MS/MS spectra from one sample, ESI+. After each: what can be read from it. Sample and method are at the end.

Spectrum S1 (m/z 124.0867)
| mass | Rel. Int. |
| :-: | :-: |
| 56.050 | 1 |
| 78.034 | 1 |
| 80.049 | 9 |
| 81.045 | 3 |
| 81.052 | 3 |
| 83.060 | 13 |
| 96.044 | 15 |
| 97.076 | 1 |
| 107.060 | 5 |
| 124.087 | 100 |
Ion formula C6H10N3+; adduct and structure open. Elutes at 202 s.
Annotated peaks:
56.050: C3H6N+ (loss of C3H4N2)
78.034: C5H4N+ (loss of CH6N2)
80.049: C5H6N+ (loss of CH4N2)
81.045: C4H5N2+ (loss of C2H5N)
83.060: C4H7N2+ (loss of C2H3N)
97.076: C5H9N2+ (loss of HCN)
107.060: C6H7N2+ (loss of NH3)
124.087: C6H10N3+ (precursor)

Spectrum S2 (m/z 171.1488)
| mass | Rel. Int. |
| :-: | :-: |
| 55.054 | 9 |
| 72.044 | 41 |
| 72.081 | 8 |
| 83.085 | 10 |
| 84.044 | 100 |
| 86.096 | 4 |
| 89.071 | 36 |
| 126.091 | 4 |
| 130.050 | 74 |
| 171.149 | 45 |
Ion formula probably C9H19N2O+. Elutes at 199 s.
Annotated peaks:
55.054: C4H7+
72.044: C3H6NO+ (loss of C6H13N)
72.081: C4H10N+ (loss of C5H9NO)
83.085: C6H11+ (loss of C3H8N2O)
84.044: C4H6NO+ (loss of C5H13N)
86.096: C5H12N+ (loss of C4H7NO)
89.071: C3H9N2O+ (loss of C6H10)
126.091: C7H12NO+ (loss of C2H7N)
171.149: C9H19N2O+ (precursor)

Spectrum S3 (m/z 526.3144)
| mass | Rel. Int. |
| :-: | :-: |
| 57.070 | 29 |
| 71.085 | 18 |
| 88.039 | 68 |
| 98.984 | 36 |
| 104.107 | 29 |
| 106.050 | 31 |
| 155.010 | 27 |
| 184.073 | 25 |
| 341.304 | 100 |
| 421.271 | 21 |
A weak lead: LPS 18:0, C24H48NO9P, [M+H]+. Elutes at 202 s.
Annotated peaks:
57.070: C4H9+
71.085: C5H11+
88.039: C3H6NO2+
98.984: H4O4P+
104.107: C5H14NO+
106.050: C3H8NO3+
155.010: C3H8O5P+
184.073: C5H15NO4P+
341.304: C21H41O3+
421.271: C21H42O6P+

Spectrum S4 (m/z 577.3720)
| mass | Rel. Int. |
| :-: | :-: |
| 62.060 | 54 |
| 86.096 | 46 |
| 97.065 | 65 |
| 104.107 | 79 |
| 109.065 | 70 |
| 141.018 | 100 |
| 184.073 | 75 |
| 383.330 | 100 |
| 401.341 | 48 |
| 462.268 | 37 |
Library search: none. No confident formula. Mass differences fit C6H8O6 to 401.341. Small ions: 141.018 C6H5O4+, 109.065 C7H9O+, 104.107 C5H14NO+, 97.065 C6H9O+, 86.096 C5H12N+, 62.060 C2H8NO+. Possible markers: 104.107 (choline). Elutes at 188 s.

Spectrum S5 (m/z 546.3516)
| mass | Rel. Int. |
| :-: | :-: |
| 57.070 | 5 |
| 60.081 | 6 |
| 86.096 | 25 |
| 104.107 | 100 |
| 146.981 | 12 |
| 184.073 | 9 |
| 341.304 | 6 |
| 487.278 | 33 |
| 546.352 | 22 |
Likely formula C26H54NO7P ([M+Na]+, ion C26H54NNaO7P+). Class: Glycerophospholipids. Elutes at 182 s.
Annotated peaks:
57.070: C4H9+
60.081: C3H10N+
86.096: C5H12N+
104.107: C5H14NO+
146.981: C2H5NaO4P+
341.304: C21H41O3+
487.278: C23H45NaO7P+ (loss of C3H9N)
546.352: C26H54NNaO7P+ (precursor)

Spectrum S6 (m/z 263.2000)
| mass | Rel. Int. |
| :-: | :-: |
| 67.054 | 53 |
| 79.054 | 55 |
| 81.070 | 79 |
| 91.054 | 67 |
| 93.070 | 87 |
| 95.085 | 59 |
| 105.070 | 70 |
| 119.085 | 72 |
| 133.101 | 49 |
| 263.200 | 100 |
A weak lead: FA 17:3;O, C17H28O3, [M+H-H2O]+. Elutes at 183 s.
Annotated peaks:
67.054: C5H7+
79.054: C6H7+
81.070: C6H9+
91.054: C7H7+
93.070: C7H9+
95.085: C7H11+
105.070: C8H9+
119.085: C9H11+
133.101: C10H13+
263.200: C17H27O2+ (precursor)

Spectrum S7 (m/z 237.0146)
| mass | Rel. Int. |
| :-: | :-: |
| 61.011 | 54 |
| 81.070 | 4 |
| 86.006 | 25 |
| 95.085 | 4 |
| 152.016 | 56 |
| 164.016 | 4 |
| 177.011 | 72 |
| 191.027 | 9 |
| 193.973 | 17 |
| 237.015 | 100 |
[M+H]+ of C10H8N2OS2; best candidate, uncertain: 2-(4,5-dihydro-1,3-thiazol-2-yl)-1,3-benzothiazol-6-ol, Oc1ccc2nc(C3=NCCS3)sc2c1. Elutes at 195 s.
Annotated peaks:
61.011: C2H5S+
86.006: C3H4NS+
152.016: C7H6NOS+ (loss of C3H3NS)
164.016: C8H6NOS+ (loss of C2H3NS)
177.011: C8H5N2OS+ (loss of C2H4S)
191.027: C9H7N2OS+ (loss of CH2S)
237.015: C10H9N2OS2+ (precursor)
Structure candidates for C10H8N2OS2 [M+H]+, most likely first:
2-(4,5-dihydro-1,3-thiazol-2-yl)-1,3-benzothiazol-6-ol, Oc1ccc2nc(C3=NCCS3)sc2c1, p=0.52
2-(4,5-dihydro-1,3-thiazol-2-yl)-1,2-benzothiazol-3-one, O=c1c2ccccc2sn1C1=NCCS1, p=0.04
2-(4,5-dihydro-1,3-thiazol-2-yl)-1,3-benzothiazol-4-ol, Oc1cccc2sc(C3=NCCS3)nc12, p=0.04
something else, p=0.40

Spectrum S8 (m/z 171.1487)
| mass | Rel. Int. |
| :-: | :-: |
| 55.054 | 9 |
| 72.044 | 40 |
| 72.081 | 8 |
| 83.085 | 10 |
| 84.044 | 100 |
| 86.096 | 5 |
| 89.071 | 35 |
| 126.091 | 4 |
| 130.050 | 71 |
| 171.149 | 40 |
Ion formula probably C9H19N2O+. Elutes at 189 s.
Annotated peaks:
55.054: C4H7+
72.044: C3H6NO+ (loss of C6H13N)
72.081: C4H10N+ (loss of C5H9NO)
83.085: C6H11+ (loss of C3H8N2O)
84.044: C4H6NO+ (loss of C5H13N)
86.096: C5H12N+ (loss of C4H7NO)
89.071: C3H9N2O+ (loss of C6H10)
126.091: C7H12NO+ (loss of C2H7N)
171.149: C9H19N2O+ (precursor)

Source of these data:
Instrument: Q Exactive
Method: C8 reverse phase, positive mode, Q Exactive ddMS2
Run type: pooled QC
Study: Mice GIMap Small-Intestine Positive
Repository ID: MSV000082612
